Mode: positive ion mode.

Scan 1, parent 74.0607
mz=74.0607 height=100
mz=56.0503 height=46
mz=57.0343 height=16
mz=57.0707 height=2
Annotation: Ion formula probably C3H8NO+. Estimated probability 0.89. Observed at 0.6 min.
Possible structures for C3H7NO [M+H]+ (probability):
- 15% 2-aminoprop-2-en-1-ol, C=C(N)CO
- 11% N-Methylacetamide, CNC(C)=O
- 9% Propanamide, CCC(N)=O
- 8% 3-aminoprop-2-en-1-ol, NC=CCO
- 7% Aminoacetone, CC(=O)CN
- 50% other
Peaks:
- 56.0503 C3H6N+ loss of H2O
- 57.0343 C3H5O+ loss of NH3
- 74.0607 C3H8NO+ (precursor)

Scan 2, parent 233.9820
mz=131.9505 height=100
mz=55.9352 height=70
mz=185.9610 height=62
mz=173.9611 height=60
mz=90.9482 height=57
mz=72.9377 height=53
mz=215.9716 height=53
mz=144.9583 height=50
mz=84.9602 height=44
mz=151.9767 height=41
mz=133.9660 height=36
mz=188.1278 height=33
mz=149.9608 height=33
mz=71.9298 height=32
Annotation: Likely inorganic or metal-containing ion. Estimated probability 0.80. Observed at 0.5 min.

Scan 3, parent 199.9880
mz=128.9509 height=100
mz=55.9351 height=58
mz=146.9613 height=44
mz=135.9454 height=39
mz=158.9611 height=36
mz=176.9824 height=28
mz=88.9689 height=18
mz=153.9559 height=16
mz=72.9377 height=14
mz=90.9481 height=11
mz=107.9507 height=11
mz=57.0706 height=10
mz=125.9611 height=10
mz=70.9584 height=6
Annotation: Likely inorganic or metal-containing ion. Estimated probability 0.80. Observed at 0.6 min.

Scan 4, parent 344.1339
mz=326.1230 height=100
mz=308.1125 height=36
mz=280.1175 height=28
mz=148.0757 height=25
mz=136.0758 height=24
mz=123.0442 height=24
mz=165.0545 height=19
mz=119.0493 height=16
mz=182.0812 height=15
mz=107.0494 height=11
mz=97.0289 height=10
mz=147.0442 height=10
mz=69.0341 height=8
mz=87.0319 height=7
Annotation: Likely N-Fructosyl tyrosine, O=C(O)C(Cc1ccc(O)cc1)NCC1(O)OC(CO)C(O)C1O or a close isomer (C15H21NO8, [M+H]+). Likely class: Carboxylic acids and derivatives. Estimated probability 0.84. Observed at 0.5 min.
Possible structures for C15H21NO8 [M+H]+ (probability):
- 18% N-(1-deoxy-fructopyranos-1-yl)-tyrosine betaine, O=C(O)C(Cc1ccc(O)cc1)NCC1(O)OCC(O)C(O)C1O
- 17% N-Fructosyl tyrosine, O=C(O)C(Cc1ccc(O)cc1)NCC1(O)OC(CO)C(O)C1O
- 3% O=C(O)C(Cc1ccc(O)cc1)NCC(=O)C(O)C(O)C(O)CO
- 62% other
Peaks:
- 69.0341 C4H5O+
- 97.0289 C5H5O2+
- 107.0494 C7H7O+
- 119.0493 C8H7O+
- 123.0442 C7H7O2+
- 136.0758 C8H10NO+
- 147.0442 C9H7O2+ loss of C6H15NO6
- 148.0757 C9H10NO+ loss of C6H12O7
- 165.0545 C9H9O3+ loss of C6H13NO5
- 182.0812 C9H12NO3+ loss of C6H10O5
- 280.1175 C14H18NO5+ loss of CH2O2 + H2O
- 308.1125 C15H18NO6+ loss of 2 H2O
- 326.1230 C15H20NO7+ loss of H2O

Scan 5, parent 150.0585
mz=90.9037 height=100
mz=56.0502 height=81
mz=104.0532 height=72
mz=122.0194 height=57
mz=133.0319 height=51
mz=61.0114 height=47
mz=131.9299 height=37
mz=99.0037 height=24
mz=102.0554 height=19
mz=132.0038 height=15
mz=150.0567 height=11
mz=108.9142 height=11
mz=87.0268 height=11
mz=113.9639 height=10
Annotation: [M+H]+ of C5H11NO2S, probably Methionine, CSCCC(N)C(=O)O. Likely class: Carboxylic acids and derivatives. Estimated probability 0.87. Observed at 0.5 min.
Possible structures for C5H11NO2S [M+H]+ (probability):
- 87% Methionine, CSCCC(N)C(=O)O
- 13% other
Peaks:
- 56.0502 C3H6N+ loss of C2H6O2S
- 61.0114 C2H5S+ loss of C3H7NO2
- 87.0268 C4H7S+ loss of CH5NO2
- 102.0554 C4H8NO2+ loss of CH4S
- 104.0532 C4H10NS+ loss of CH2O2
- 133.0319 C5H9O2S+ loss of NH3

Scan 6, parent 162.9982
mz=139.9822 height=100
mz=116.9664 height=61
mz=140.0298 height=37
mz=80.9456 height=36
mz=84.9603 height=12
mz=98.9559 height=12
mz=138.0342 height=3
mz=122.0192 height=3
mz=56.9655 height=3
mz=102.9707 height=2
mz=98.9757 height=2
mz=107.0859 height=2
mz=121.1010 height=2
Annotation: Likely inorganic or metal-containing ion. A better scan would help confirm this. Estimated probability 0.78. Observed at 0.6 min.

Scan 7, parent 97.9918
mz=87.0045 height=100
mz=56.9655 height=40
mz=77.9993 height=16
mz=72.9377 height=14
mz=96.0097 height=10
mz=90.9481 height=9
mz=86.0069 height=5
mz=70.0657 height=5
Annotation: Likely magnesium adduct ion: MgC2H4NS+. Estimated probability 0.91. Observed at 0.5 min.

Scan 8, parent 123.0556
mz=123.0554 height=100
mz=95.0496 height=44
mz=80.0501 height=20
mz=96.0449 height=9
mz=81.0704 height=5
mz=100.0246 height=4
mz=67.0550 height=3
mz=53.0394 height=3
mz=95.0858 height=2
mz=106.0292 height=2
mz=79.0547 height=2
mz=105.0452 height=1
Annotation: Composition C6H7N2O+; not identified further. Observed at 0.6 min.

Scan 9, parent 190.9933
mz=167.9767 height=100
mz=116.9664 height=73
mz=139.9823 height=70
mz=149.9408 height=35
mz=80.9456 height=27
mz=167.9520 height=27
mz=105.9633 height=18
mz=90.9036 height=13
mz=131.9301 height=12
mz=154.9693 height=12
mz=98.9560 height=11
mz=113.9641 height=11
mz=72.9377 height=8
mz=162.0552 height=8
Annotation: Likely inorganic or metal-containing ion. Estimated probability 0.80. Observed at 0.6 min.

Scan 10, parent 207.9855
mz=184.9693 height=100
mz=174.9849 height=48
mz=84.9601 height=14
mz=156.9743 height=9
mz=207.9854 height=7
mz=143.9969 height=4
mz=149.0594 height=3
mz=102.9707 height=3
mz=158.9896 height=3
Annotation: Likely inorganic or metal-containing ion. Estimated probability 0.80. Observed at 0.6 min.

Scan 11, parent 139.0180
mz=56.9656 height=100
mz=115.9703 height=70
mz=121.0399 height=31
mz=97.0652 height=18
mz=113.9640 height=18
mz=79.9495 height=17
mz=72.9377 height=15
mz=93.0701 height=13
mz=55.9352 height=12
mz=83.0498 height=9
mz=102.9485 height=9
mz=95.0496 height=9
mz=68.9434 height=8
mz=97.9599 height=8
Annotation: Likely inorganic or metal-containing ion. A better scan would help confirm this. Estimated probability 0.78. Observed at 0.6 min.

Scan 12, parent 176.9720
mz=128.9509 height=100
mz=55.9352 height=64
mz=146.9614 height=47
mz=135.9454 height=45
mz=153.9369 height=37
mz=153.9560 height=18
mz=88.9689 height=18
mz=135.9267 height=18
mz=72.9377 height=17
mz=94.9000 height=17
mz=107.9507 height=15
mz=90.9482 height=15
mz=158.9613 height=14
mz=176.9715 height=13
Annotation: Likely inorganic or metal-containing ion. Estimated probability 0.80. Observed at 0.5 min.

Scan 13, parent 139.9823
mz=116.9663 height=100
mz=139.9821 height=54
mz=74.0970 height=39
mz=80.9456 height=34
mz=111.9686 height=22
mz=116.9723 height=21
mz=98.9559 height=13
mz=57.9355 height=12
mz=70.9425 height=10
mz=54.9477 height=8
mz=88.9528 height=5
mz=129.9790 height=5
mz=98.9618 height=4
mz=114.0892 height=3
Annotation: Likely inorganic or metal-containing ion. Estimated probability 0.80. Observed at 0.6 min.

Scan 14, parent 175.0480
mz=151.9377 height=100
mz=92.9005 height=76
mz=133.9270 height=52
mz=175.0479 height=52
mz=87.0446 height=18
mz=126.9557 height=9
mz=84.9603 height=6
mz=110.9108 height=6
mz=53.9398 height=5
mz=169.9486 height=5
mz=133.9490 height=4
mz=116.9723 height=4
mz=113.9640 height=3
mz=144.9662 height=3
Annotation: Composition C7H8N2NaO2+; not identified further. This ion alone may not settle the call. Much of the strong signal is not assigned to this ion. Observed at 0.6 min.

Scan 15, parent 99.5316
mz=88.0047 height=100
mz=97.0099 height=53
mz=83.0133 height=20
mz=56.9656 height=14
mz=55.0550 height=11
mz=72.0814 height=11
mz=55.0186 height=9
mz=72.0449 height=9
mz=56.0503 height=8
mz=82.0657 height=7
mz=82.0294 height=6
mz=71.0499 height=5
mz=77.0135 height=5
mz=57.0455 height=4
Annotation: No annotation. Observed at 0.5 min.

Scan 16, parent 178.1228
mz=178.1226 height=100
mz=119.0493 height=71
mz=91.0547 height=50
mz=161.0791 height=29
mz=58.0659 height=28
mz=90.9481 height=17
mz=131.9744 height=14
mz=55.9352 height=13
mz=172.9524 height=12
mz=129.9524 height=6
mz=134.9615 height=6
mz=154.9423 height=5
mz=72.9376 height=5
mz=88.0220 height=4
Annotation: Ion C11H16NO+, likely [M+H]+ of C11H15NO; structure open. Estimated probability 0.88. Observed at 0.6 min.
Peaks:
- 58.0659 C3H8N+ loss of C8H8O
- 91.0547 C7H7+ loss of C4H9NO
- 119.0493 C8H7O+ loss of C3H9N
- 178.1226 C11H16NO+ (precursor)

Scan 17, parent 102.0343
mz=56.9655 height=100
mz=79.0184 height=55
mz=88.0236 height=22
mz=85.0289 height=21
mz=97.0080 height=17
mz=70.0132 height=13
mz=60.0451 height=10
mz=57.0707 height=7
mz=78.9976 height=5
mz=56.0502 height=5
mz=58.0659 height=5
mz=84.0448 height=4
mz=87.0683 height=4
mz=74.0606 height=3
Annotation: No annotation. Observed at 0.5 min.

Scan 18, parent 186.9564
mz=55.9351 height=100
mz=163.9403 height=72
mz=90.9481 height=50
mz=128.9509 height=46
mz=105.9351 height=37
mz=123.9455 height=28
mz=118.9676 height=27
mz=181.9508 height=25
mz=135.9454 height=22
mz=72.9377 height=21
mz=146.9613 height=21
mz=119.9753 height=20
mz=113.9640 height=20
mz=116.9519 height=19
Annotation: Likely inorganic or metal-containing ion. Estimated probability 0.80. Observed at 0.6 min.

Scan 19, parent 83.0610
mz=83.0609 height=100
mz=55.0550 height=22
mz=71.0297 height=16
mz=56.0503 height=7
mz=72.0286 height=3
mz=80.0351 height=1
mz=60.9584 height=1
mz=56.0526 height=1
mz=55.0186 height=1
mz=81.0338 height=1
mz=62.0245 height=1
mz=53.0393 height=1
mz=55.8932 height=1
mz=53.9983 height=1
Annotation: Losses from the precursor: HCN to 56.0503. Fragments with one fitting formula: 56.0503 C3H6N+, 55.0550 C4H7+. Observed at 0.5 min.

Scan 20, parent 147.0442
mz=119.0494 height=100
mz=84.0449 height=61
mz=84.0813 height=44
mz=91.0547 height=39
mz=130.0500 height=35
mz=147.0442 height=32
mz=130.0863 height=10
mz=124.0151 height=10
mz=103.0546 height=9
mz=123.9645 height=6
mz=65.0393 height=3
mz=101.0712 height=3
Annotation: Losses from the precursor: CO to 119.0494. Fragments with one fitting formula: 103.0546 C8H7+, 91.0547 C7H7+, 84.0813 C5H10N+, 84.0449 C4H6NO+. Possible markers: 91.0547 (benzyl or tropylium), 84.0813 (lysine or pipecolate immonium), 84.0449 (glutamate or glutamine fragment). Observed at 0.5 min.

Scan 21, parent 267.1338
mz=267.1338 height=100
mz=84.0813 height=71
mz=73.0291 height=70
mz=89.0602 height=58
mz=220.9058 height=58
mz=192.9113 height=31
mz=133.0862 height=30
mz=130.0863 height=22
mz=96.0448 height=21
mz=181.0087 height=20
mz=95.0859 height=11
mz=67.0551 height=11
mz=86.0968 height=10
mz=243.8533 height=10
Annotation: Ion C13H19N2O4+, likely [M]+ of C13H19N2O4; structure open. A better scan would help confirm this. Estimated probability 0.81. Observed at 0.5 min.
Possible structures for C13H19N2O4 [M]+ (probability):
- 16% CC(=O)NC(CCCC[n+]1cccc(O)c1)C(=O)O (in silico)
- 84% other
Peaks:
- 67.0551 C5H7+
- 73.0291 C3H5O2+ loss of C10H14N2O2
- 84.0813 C5H10N+ loss of C8H9NO4
- 86.0968 C5H12N+ loss of C8H7NO4
- 89.0602 C4H9O2+ loss of C9H10N2O2
- 95.0859 C7H11+ loss of C6H8N2O4
- 96.0448 C5H6NO+ loss of C8H13NO3
- 130.0863 C6H12NO2+ loss of C7H7NO2
- 133.0862 C6H13O3+ loss of C7H6N2O
- 267.1338 C13H19N2O4+ (precursor)

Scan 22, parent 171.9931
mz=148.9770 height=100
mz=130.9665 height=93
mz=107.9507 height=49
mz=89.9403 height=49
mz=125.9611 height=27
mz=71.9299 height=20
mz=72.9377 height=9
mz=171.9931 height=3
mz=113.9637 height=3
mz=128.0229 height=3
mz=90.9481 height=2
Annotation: Likely inorganic or metal-containing ion. Estimated probability 0.80. Observed at 0.6 min.

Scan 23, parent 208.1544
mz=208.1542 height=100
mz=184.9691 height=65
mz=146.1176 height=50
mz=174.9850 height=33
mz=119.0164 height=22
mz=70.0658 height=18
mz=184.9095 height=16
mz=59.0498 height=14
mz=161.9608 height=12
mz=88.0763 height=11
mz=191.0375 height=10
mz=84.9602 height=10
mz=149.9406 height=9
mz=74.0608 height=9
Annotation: Composition C9H22NO4+; not identified further. A better scan would help confirm this. Observed at 0.5 min.

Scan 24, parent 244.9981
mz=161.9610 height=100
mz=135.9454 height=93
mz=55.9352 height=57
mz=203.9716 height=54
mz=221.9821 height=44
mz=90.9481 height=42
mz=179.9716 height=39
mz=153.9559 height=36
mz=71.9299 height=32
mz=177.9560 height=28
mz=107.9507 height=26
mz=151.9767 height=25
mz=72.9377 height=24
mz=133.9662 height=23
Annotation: Likely inorganic or metal-containing ion. Estimated probability 0.80. Observed at 0.5 min.

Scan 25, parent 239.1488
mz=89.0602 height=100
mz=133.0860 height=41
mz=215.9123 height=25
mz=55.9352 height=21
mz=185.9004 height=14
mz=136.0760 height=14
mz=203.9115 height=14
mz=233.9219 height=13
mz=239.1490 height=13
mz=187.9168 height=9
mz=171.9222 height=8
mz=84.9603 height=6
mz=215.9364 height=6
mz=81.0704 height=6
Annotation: [M+H]+ of C10H22O6, probably pentaethylene glycol, OCCOCCOCCOCCOCCO. Likely class: Organooxygen compounds. Estimated probability 0.79. Observed at 0.6 min.
Possible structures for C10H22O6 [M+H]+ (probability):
- 79% pentaethylene glycol, OCCOCCOCCOCCOCCO
- 21% other
Peaks:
- 81.0704 C6H9+ loss of C4H14O6
- 89.0602 C4H9O2+ (piece *CCOCCO)
- 133.0860 C6H13O3+ (piece *CCOCCOCCO)
- 239.1490 C10H23O6+ (precursor)

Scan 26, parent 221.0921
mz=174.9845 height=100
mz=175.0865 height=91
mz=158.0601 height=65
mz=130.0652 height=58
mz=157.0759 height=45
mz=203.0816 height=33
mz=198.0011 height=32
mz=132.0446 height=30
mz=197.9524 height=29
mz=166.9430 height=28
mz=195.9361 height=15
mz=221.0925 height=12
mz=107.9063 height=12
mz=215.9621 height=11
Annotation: Ion C11H13N2O3+, likely [M+H]+ of C11H12N2O3; structure open. Estimated probability 0.86. Observed at 0.6 min.
Possible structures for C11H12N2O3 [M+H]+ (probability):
- 39% Oxindolylalanine, NC(CC1C(=O)Nc2ccccc21)C(=O)O
- 9% 2-amino-3-(3-hydroxyindol-3-yl)propanoic acid, NC(CC1(O)C=Nc2ccccc21)C(=O)O
- 8% O=CC1CC2(O)c3ccccc3NC2(O)N1
- 44% other
Peaks:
- 130.0652 C9H8N+ loss of C2H5NO3
- 132.0446 C8H6NO+ loss of C3H7NO2
- 157.0759 C10H9N2+ loss of CH2O2 + H2O
- 158.0601 C10H8NO+ loss of CH5NO2
- 175.0865 C10H11N2O+ loss of CH2O2
- 203.0816 C11H11N2O2+ loss of H2O
- 221.0925 C11H13N2O3+ (precursor)

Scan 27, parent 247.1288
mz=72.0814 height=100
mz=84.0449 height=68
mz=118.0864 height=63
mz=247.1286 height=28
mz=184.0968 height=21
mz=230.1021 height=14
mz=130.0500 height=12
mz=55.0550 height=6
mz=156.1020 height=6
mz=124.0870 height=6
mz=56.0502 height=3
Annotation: [M+H]+ of C10H18N2O5, probably gamma-glutamylvaline, CC(C)C(NC(=O)CCC(N)C(=O)O)C(=O)O. Likely class: Carboxylic acids and derivatives. Estimated probability 0.71. Observed at 0.6 min.
Possible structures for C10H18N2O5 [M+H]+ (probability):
- 71% gamma-glutamylvaline, CC(C)C(NC(=O)CCC(N)C(=O)O)C(=O)O
- 4% 2-amino-5-[[(1S)-1-carboxybutyl]amino]-5-oxopentanoic acid, CCCC(NC(=O)CCC(N)C(=O)O)C(=O)O
- 25% other
Peaks:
- 55.0550 C4H7+ loss of C6H12N2O5
- 72.0814 C4H10N+ valine immonium
- 84.0449 C4H6NO+ loss of C6H13NO4
- 118.0864 C5H12NO2+ (piece *NC(C(=O)O)C(C)C)
- 130.0500 C5H8NO3+ (piece *C(=O)CCC(N)C(=O)O)
- 156.1020 C8H14NO2+ loss of C2H5NO3
- 184.0968 C9H14NO3+ loss of CH5NO2
- 230.1021 C10H16NO5+ loss of NH3
- 247.1286 C10H19N2O5+ (precursor)

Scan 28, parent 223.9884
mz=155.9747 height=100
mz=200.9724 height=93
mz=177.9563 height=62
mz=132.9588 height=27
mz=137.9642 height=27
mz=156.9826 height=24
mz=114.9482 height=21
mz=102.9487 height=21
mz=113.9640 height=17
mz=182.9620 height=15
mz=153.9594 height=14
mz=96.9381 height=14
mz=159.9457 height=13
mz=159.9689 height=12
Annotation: Likely inorganic or metal-containing ion. Estimated probability 0.80. Observed at 0.6 min.

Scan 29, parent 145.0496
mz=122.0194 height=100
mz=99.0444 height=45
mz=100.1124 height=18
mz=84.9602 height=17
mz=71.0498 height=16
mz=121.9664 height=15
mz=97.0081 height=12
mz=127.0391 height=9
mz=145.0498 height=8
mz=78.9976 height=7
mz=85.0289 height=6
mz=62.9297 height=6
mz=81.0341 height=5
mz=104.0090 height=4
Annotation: Composition C6H9O4+; not identified further. May be an in-source fragment. Much of the strong signal is not assigned to this ion. Observed at 0.5 min.

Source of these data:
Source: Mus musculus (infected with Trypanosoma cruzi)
Mass spectrometer: Q Exactive
Sample metadata: material: blood plasma; health: acute Chagas disease; extract: methanol (100%); latitude and longitude as deposited: 35.19 N, 97.44 W; treatment: benznidazole; method: polar C18, positive mode, Q Exactive
Study: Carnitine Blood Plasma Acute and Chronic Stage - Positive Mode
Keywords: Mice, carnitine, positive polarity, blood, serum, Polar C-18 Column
